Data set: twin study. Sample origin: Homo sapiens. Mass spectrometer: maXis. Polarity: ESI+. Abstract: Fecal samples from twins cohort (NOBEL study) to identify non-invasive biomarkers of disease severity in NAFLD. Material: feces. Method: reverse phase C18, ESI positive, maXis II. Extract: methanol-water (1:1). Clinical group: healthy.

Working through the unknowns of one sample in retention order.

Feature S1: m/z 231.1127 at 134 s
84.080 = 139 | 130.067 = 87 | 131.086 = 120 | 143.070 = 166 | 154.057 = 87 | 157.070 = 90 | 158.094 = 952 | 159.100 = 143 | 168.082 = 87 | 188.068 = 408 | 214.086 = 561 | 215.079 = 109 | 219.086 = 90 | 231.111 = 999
Losses from the precursor: NH3 to 214.086. Composition C13H15N2O2+; not identified further. A better scan would help confirm this.

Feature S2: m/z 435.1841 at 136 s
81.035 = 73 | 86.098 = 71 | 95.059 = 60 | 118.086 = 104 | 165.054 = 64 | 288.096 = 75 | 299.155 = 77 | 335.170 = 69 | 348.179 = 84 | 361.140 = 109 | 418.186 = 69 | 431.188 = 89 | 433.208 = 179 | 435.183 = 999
Low-mass fragments fit 118.086 C5H12NO2+, 95.059 C5H7N2+. No formula scored well. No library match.

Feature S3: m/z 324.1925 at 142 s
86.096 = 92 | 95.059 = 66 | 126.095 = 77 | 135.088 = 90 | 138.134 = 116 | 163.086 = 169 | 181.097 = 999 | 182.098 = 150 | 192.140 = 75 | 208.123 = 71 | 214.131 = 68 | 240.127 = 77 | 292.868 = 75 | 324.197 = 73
Best ion formula, uncertain: C16H26N3O4+. A better scan would help confirm this.

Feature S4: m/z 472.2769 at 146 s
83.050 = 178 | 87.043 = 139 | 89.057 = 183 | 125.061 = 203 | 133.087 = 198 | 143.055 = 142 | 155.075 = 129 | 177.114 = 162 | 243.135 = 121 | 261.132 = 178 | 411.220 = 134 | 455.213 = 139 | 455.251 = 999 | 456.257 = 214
Losses from the precursor: NH3 to 455.251. Best ion formula, uncertain: C20H42NO11+. A better scan would help confirm this.

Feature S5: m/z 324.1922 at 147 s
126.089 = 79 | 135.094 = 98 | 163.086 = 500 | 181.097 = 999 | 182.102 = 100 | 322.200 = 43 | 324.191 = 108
C16H26N3O4+; most likely C16H25N3O4 as [M+H]+. No structure assigned. A better scan would help confirm this.

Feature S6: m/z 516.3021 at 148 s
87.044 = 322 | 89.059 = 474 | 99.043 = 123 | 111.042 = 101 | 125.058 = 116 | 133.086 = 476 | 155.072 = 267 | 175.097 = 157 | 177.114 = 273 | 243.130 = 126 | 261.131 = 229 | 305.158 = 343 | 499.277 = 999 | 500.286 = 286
Losses from the precursor: NH3 to 499.277. Main product ions: 499.277 C22H43O12+, 261.131 C12H21O6+, 133.086 C6H13O3+, 89.059 C4H9O2+, 87.044 C4H7O2+. Best ion formula, uncertain: C22H46NO12+.

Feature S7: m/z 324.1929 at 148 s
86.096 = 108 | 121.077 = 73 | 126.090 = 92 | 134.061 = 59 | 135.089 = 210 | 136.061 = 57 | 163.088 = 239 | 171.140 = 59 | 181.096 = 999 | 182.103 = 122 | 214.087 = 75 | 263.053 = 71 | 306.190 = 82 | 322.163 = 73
C16H26N3O4+; most likely C16H25N3O4 as [M+H]+. No structure assigned. A better scan would help confirm this.

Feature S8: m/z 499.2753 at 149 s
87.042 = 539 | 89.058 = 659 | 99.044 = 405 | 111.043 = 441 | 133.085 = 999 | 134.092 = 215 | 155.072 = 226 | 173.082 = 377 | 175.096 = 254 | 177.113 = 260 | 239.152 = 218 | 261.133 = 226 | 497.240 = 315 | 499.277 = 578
Composition C22H43O12+; not identified further. A better scan would help confirm this.

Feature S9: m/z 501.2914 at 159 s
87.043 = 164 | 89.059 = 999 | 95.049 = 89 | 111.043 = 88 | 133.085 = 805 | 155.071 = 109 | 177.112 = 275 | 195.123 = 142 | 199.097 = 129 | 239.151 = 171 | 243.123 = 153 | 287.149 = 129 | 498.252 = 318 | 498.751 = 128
Best ion formula, uncertain: C22H45O12+. A better scan would help confirm this.

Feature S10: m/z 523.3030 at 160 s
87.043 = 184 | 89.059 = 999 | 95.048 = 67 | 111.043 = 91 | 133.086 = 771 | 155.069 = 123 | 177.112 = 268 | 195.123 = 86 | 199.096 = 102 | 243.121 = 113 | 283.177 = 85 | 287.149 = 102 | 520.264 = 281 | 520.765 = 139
Best ion formula, uncertain: C30H44NaO6+. A better scan would help confirm this.

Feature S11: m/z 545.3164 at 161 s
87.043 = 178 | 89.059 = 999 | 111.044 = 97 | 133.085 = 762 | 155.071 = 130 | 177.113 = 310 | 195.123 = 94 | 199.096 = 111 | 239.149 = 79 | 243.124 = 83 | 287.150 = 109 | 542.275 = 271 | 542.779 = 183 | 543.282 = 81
Composition C24H49O13+; not identified further. A better scan would help confirm this.
Possible structures for C24H48O13 [M+H]+ (probability): O=CCOCCOCCOCCOCCOCCOCCOCCOCCOCCOCCOCCO: 0.16 | something else: 0.84

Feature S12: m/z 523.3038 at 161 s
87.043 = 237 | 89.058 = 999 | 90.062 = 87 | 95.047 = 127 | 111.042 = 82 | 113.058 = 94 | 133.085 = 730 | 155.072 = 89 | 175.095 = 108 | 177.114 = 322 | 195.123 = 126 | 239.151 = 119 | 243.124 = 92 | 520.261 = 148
Best ion formula, uncertain: C30H44NaO6+. A better scan would help confirm this.

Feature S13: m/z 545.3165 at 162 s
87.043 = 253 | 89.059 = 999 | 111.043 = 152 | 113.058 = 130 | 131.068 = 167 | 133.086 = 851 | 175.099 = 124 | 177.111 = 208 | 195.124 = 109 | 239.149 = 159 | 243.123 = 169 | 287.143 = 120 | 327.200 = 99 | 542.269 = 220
Composition C24H49O13+; not identified further. A better scan would help confirm this.
Possible structures for C24H48O13 [M+H]+ (probability): O=CCOCCOCCOCCOCCOCCOCCOCCOCCOCCOCCOCCO: 0.16 | something else: 0.84

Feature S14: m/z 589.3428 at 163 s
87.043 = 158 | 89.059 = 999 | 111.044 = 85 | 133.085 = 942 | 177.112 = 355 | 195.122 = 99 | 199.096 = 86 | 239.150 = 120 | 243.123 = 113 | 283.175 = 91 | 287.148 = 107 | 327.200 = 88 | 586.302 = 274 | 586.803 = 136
Low-mass fragments fit 89.059 C4H9O2+, 87.043 C4H7O2+. No formula scored well. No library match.

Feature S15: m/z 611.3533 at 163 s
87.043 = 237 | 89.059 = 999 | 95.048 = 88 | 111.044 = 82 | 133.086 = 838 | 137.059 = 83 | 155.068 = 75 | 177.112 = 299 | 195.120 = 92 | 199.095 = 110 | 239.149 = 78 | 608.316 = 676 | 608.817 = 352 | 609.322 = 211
Best ion formula, uncertain: C34H52NaO8+. A better scan would help confirm this.

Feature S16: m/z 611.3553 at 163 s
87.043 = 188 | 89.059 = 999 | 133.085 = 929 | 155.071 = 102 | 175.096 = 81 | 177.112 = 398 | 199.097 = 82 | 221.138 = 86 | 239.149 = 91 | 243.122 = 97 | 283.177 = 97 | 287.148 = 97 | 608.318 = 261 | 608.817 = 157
Best ion formula, uncertain: C34H52NaO8+. A better scan would help confirm this.

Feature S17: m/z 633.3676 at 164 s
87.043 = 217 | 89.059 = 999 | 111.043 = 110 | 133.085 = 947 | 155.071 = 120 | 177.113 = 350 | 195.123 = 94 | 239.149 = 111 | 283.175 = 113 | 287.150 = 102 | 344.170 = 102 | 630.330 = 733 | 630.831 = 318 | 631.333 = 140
Low-mass fragments fit 155.071 C8H11O3+, 89.059 C4H9O2+, 87.043 C4H7O2+. No formula scored well. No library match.

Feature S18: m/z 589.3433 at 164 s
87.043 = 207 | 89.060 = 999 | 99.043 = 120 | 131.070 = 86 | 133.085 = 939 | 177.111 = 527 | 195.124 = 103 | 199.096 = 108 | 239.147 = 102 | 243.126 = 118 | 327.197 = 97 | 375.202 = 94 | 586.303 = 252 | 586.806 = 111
Low-mass fragments fit 89.060 C4H9O2+, 87.043 C4H7O2+. No formula scored well. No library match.

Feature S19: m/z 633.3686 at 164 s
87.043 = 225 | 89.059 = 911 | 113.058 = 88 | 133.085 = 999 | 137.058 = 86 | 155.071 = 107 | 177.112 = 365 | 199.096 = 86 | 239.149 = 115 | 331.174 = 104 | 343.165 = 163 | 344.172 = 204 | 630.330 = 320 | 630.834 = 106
Low-mass fragments fit 155.071 C8H11O3+, 89.059 C4H9O2+, 87.043 C4H7O2+. No formula scored well. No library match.

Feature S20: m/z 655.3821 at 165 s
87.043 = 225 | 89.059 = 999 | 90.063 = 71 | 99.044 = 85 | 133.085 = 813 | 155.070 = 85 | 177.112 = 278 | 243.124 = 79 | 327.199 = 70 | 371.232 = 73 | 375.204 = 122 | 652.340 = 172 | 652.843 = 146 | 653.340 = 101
Low-mass fragments fit 89.059 C4H9O2+, 87.043 C4H7O2+. No formula scored well. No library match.

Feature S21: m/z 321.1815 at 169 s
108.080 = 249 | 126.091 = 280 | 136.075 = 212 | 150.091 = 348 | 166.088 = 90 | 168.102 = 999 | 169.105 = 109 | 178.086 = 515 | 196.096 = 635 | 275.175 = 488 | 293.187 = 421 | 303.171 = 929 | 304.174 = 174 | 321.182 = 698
Losses from the precursor: H2O to 303.171, CO to 293.187, CH2O2 to 275.175. Fragments: 303.171 C17H23N2O3+, 196.096 C10H14NO3+, 178.086 C10H12NO2+, 168.102 C9H14NO2+. C17H25N2O4+; most likely C17H24N2O4 as [M+H]+. No structure assigned.

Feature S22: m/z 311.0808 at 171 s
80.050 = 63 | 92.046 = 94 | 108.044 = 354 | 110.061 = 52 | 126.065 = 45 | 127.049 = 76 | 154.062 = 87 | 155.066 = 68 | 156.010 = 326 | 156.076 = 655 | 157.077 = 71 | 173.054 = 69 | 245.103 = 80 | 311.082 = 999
Fragments: 245.103 C12H13N4O2+, 156.076 C6H10N3O2+, 156.010 C6H6NO2S+, 127.049 C5H7N2O2+, 108.044 C6H6NO+, 80.050 C5H6N+. Likely Sulfadimethoxine, COc1cc(NS(=O)(=O)c2ccc(N)cc2)nc(OC)n1 (C12H14N4O4S, [M+H]+).
Possible structures for C12H14N4O4S [M+H]+ (probability): Sulfadimethoxine, COc1cc(NS(=O)(=O)c2ccc(N)cc2)nc(OC)n1: 0.76 | sulphamoprine, COc1cc(OC)nc(NS(=O)(=O)c2ccc(N)cc2)n1: 0.09 | Sulfadoxine, COc1ncnc(NS(=O)(=O)c2ccc(N)cc2)c1OC: 0.05 | something else: 0.10

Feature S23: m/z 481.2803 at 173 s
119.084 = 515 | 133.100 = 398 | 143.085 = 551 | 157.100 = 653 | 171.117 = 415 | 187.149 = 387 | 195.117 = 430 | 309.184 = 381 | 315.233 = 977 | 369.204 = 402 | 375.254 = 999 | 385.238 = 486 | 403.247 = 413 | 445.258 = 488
Losses from the precursor: 2 H2O to 445.258. C26H41O8+; most likely C26H40O8 as [M+H]+. No structure assigned. A better scan would help confirm this.

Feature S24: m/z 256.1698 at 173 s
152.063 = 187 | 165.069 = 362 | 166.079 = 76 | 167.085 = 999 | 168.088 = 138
Best ion formula, uncertain: C17H22NO+. A better scan would help confirm this.

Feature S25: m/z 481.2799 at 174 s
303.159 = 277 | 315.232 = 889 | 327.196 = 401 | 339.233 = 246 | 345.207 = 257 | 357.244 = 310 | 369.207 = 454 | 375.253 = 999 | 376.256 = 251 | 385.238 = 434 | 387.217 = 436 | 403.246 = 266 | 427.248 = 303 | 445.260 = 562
Losses from the precursor: 2 H2O to 445.260, 3 H2O to 427.248. Main product ions: 445.260 C26H37O6+, 387.217 C23H31O5+, 385.238 C24H33O4+, 375.253 C23H35O4+, 369.207 C23H29O4+, 315.232 C21H31O2+. C26H41O8+; most likely C26H40O8 as [M+H]+. No structure assigned.

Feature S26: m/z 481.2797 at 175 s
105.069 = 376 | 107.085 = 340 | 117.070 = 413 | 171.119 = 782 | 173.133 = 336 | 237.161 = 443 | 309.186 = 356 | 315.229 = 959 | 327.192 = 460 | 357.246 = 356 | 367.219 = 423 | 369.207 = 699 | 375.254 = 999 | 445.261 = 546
Best ion formula, uncertain: C26H41O8+. A better scan would help confirm this.

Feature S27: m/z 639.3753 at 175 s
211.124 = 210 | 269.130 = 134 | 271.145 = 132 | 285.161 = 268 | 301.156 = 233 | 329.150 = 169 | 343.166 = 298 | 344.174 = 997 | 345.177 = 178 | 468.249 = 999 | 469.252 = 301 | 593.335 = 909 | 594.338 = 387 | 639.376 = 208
Losses from the precursor: C2H6O to 593.335. Fragments: 468.249 C26H34N3O5+, 344.174 C22H22N3O+. C35H51N4O7+; most likely C35H50N4O7 as [M+H]+. No structure assigned. Class: Tetrapyrroles and derivatives.

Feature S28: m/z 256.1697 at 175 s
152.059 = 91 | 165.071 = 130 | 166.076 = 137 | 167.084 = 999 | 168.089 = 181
Best ion formula, uncertain: C17H22NO+. A better scan would help confirm this.

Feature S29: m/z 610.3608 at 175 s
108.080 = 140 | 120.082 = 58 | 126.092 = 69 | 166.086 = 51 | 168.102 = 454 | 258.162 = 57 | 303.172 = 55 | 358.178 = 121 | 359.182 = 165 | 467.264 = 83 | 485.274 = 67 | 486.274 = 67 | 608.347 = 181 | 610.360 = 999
Fragments: 467.264 C26H35N4O4+, 168.102 C9H14NO2+, 126.092 C7H12NO+, 108.080 C7H10N+. C33H48N5O6+; most likely C33H47N5O6 as [M+H]+. No structure assigned.
